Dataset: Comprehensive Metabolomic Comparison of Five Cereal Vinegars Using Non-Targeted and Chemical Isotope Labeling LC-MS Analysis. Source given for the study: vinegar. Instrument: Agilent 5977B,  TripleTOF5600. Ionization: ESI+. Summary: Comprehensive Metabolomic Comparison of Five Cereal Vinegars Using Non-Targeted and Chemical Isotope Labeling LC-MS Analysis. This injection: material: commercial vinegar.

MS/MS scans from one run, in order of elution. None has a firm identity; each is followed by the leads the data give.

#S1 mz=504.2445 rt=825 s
84.045 89 C4H6NO+
86.098 509 C5H12N+
120.082 178 C8H10N+
155.120 67
166.085 144
181.063 110 C11H7N3+•
183.112 77 C9H15N2O2+
209.060 104 C14H9O2+
226.082 250 C9H12N3O4+
279.171 135 C15H23N2O3+
294.147 444
311.171 999 C14H23N4O4+
339.167 438 C15H23N4O5+
441.212 99 C23H29N4O5+ (CH5NO2 lost)
Interpretation: Likely formula C24H33N5O7 ([M+H]+, ion C24H34N5O7+). (p = 0.81)

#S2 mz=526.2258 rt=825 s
220.067 13 C5H10N5O5+
247.083 12
248.068 73
249.046 43
266.073 143
301.155 36
333.150 109
361.141 49
379.134 20 C15H22N3NaO7+•
379.162 178
398.147 10
526.224 999 precursor
Interpretation: Likely formula C24H33N5O7 ([M+Na]+, ion C24H33N5NaO7+). Another ion of the same compound would help confirm this. (p = 0.81)

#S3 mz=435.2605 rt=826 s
72.081 54 C4H10N+
86.097 999 C5H12N+
143.119 379 C7H15N2O+
171.109 249
213.159 370 C11H21N2O2+
435.255 264
Interpretation: Likely formula C22H34N4O5 ([M+H]+, ion C22H35N4O5+). Class: Polypeptides. This scan alone may not settle the call. (p = 0.91).
Candidates for C22H34N4O5 [M+H]+, with the chance of each: CC(C)CC(NC(=O)CNC(=O)C(N)C(C)C)C(=O)NC(Cc1ccccc1)C(=O)O (in silico): 13%; none of these: 87%

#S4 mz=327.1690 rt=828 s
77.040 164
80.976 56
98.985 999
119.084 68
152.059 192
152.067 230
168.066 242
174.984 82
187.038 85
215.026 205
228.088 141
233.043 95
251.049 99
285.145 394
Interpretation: Ion formula probably C19H23N2O3+. Another ion of the same compound would help confirm this.

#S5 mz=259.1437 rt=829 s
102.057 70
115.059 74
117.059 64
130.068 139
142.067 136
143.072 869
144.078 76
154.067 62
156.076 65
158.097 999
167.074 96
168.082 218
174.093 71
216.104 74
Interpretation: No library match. No confident formula. Losses from the precursor: C3H9NO2 to 168.082. Small ions: 158.097 C11H12N+.

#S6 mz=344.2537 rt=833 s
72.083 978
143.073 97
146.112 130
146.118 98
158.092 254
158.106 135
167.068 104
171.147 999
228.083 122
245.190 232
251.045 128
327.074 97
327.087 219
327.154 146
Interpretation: Ion formula probably C17H34N3O4+. Much of the strong signal is not assigned to this ion.

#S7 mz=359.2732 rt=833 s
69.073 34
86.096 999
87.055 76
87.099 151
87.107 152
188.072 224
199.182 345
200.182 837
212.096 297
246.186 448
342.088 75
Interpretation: Likely formula C18H35N3O4 ([M+H]+, ion C18H36N3O4+). The selected precursor is its M+1 isotope peak. (p = 0.73)

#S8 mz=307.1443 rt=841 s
167.070 76
202.078 74
216.083 72 C16H10N+ (C3H9NO2 lost)
217.098 87 C12H13N2O2+ (C7H6 lost)
219.102 97
230.098 188 C17H12N+ (C2H7NO2 lost)
231.104 109 C17H13N+•
232.114 119 C17H14N+ (C2H5NO2 lost)
234.116 70
234.133 70
242.084 51
243.102 274
244.111 999 C18H14N+ (CH5NO2 lost)
290.107 283
Interpretation: Likely formula C19H18N2O2 ([M+H]+, ion C19H19N2O2+). (p = 0.81)

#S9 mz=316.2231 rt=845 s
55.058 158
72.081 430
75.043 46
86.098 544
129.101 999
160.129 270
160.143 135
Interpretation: Ion formula probably C15H30N3O4+. This spectrum alone may not be enough to confirm it.

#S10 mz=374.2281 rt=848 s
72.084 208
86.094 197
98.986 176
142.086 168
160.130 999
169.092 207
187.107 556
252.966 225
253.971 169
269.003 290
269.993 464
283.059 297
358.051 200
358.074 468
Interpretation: Ion formula probably C17H32N3O6+. Much of the strong signal is not assigned to this ion.

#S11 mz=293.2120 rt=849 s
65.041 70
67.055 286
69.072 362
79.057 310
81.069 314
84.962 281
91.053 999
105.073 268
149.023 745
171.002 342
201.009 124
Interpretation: Ion formula probably C18H29O3+.

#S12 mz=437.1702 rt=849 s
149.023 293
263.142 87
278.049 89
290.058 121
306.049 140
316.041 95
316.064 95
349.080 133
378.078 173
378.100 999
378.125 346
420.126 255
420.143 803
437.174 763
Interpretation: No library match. Candidate ion formulas, none certain: C24H25N2O6+ (59% of fragment height). Assuming C24H25N2O6+: peaks explained: 420.143 C24H22NO6+, 378.100 C21H16NO6+, 349.080 C19H13N2O5+, 263.142 C19H19O+, 149.023 C8H5O3+. Losses from the precursor: NH3 to 420.143.

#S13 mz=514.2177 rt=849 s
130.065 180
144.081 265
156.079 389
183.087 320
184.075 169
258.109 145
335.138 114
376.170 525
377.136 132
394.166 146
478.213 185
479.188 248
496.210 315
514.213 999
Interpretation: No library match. Candidate ion formulas, none certain: C26H32N3O8+ (89% of fragment height). Losses from the precursor: H2O to 496.210. Small ions: 144.081 C10H10N+.

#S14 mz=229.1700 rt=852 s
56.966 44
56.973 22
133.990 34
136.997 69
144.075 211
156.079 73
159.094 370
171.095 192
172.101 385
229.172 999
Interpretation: Likely formula C15H20N2 ([M+H]+, ion C15H21N2+).

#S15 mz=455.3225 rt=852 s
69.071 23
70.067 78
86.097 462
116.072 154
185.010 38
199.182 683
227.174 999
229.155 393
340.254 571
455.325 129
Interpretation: Ion formula C23H43N4O5+; adduct and structure open. This scan alone may not settle the call.

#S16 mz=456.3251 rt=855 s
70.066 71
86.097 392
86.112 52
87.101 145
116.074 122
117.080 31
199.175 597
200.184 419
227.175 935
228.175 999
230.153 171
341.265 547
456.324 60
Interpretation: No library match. No confident formula. Small ions: 86.097 C5H12N+, 70.066 C4H8N+. Possible markers: 86.097 (leucine or isoleucine immonium).

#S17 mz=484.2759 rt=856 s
84.044 77 C4H6NO+
86.094 117
86.098 52
101.072 380 C4H9N2O+
129.072 64
141.063 133
144.098 67
197.129 314 C10H17N2O2+
225.129 315 C16H17O+
242.148 694 C6H20N5O5+
243.129 218 C6H19N4O6+
325.188 202 C15H25N4O4+
353.185 999
Interpretation: Ion formula probably C22H38N5O7+. (p = 0.82)

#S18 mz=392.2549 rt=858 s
86.098 999
120.080 460 C8H10N+
149.022 631
150.025 359
166.084 150
167.030 95
171.178 64
199.181 739 C11H23N2O+
221.122 73
227.175 340 C12H23N2O2+
227.191 55
233.157 159
261.154 148
279.172 458 C15H23N2O3+
Interpretation: Ion formula C21H34N3O4+; adduct and structure open. Class: Polypeptides. This scan alone may not settle the call. (p = 0.98)

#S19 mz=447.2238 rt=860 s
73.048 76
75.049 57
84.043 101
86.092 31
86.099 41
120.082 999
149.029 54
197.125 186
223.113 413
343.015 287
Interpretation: Ion formula probably C22H31N4O6+. This scan alone may not settle the call. Much of the strong signal is not assigned to this ion.

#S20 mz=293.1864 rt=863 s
55.057 67
65.043 26
72.083 330
84.961 27
91.055 90 C7H7+
103.055 96 C8H7+
120.082 999 C8H10N+
133.068 43
135.079 17
149.024 71 C8H5O3+
170.996 28
194.117 667 C11H16NO2+ (C5H9NO lost)
247.128 23
275.110 36
Interpretation: Likely CCOC(=O)C(Cc1ccccc1)NC(=O)C(N)C(C)C or a close isomer (C16H24N2O3, [M+H]+). Class: Carboxylic acids and derivatives. (p = 0.74).
Candidates for C16H24N2O3 [M+H]+, with the chance of each: CCOC(=O)C(Cc1ccccc1)NC(=O)C(N)C(C)C: 74%; none of these: 26%

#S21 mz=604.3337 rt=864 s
70.068 64
86.097 49 C5H12N+
120.086 62
183.152 112
199.181 38 C11H23N2O+
211.149 151 C16H19+
217.134 74 C13H17N2O+
245.130 171 C14H17N2O2+
358.205 62
358.231 78 C12H32N5O7+
443.303 25
457.268 70
471.286 154
604.337 999 precursor
Interpretation: Tentatively CC(C)CC(N)C(=O)N1CCCC1C(=O)NC(CC(=O)O)C(=O)NC(CC(C)C)C(=O)NC(Cc1ccccc1)C(=O)O or a related isomer (C30H45N5O8, [M+H]+). (p = 0.51).
Candidates for C30H45N5O8 [M+H]+, with the chance of each: CC(C)CC(N)C(=O)N1CCCC1C(=O)NC(CC(=O)O)C(=O)NC(CC(C)C)C(=O)NC(Cc1ccccc1)C(=O)O: 17%; CC(C)CC(NC(=O)C1CCCN1C(=O)C(Cc1ccccc1)NC(=O)C(N)CCC(=O)O)C(=O)NC(C(=O)O)C(C)C: 6%; CCC(C)C(NC(=O)C(CC(=O)O)NC(=O)C(Cc1ccccc1)NC(=O)C1CCCN1C(=O)C(N)CC(C)C)C(=O)O (in silico): 4%; CCC(C)C(NC(=O)C(CC(C)C)NC(=O)C1CCCN1C(=O)C(N)Cc1ccccc1)C(=O)NC(CC(=O)O)C(=O)O (in silico): 4%; CCC(C)C(NC(=O)C(Cc1ccccc1)NC(=O)C1CCCN1C(=O)C(N)CC(C)C)C(=O)NC(CC(=O)O)C(=O)O (in silico): 3%; none of these: 66%

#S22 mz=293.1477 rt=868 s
65.042 58
72.084 186
77.040 104 C6H5+
91.055 204 C7H7+
93.072 34
98.977 47
103.054 163 C8H7+
118.065 52 C8H8N+
119.074 58
120.080 999 C8H10N+
146.116 330
149.019 87
201.048 34
219.146 97 C11H20N2NaO+ (C2H2O3 lost)
Interpretation: Likely formula C13H22N2O4 ([M+Na]+, ion C13H22N2NaO4+). Class: Carboxylic acids and derivatives. Another ion of the same compound would help confirm this. (p = 0.83)

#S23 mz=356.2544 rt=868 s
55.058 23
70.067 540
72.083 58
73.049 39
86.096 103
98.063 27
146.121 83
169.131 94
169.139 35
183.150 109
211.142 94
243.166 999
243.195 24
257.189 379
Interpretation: Ion formula C18H34N3O4+; adduct and structure open. This scan alone may not settle the call. Much of the strong signal is not assigned to this ion.

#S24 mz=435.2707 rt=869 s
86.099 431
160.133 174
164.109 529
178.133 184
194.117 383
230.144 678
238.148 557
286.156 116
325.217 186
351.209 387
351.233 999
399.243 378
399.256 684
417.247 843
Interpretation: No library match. No confident formula. Small ions: 164.109 C10H14NO+.

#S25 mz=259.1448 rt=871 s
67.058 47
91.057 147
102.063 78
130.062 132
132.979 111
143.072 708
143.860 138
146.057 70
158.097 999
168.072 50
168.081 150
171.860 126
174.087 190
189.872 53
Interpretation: Likely formula C15H18N2O2 ([M+H]+, ion C15H19N2O2+).

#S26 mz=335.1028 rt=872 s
204.078 809
216.076 158
229.074 251 C13H11NO3+•
230.086 323 C16H10N2+•
232.092 149
242.082 567 C14H12NO3+ (C5H3NO lost)
243.089 508
246.076 488 C13H12NO4+ (C6H3N lost)
259.089 999 C17H11N2O+ (C2H4O3 lost)
271.084 495 C15H13NO4+•
272.093 201
289.100 578 C18H13N2O2+ (CH2O2 lost)
317.099 424
335.098 214
Interpretation: Likely formula C19H14N2O4 ([M+H]+, ion C19H15N2O4+). (p = 0.84)

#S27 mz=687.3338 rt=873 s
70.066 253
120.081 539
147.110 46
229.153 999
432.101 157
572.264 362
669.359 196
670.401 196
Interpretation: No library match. No confident formula. Small ions: 120.081 C8H10N+, 70.066 C4H8N+. Possible markers: 120.081 (phenylalanine immonium), 70.066 (proline immonium).

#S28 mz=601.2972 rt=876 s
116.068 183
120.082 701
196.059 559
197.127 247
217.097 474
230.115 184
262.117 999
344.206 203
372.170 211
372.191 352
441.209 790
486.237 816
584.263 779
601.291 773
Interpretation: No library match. No confident formula. Small ions: 120.082 C8H10N+. Possible markers: 120.082 (phenylalanine immonium).

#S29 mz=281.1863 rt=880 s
70.067 107
82.066 25
86.095 21
97.066 30
100.076 47 C5H10NO+
128.142 21
150.026 24
151.028 38
156.138 999 C9H18NO+
166.121 24
203.041 26
248.984 31
253.191 32
281.184 258 precursor
Interpretation: Likely formula C15H24N2O3 ([M+H]+, ion C15H25N2O3+). Class: Carboxylic acids and derivatives. (p = 0.73)
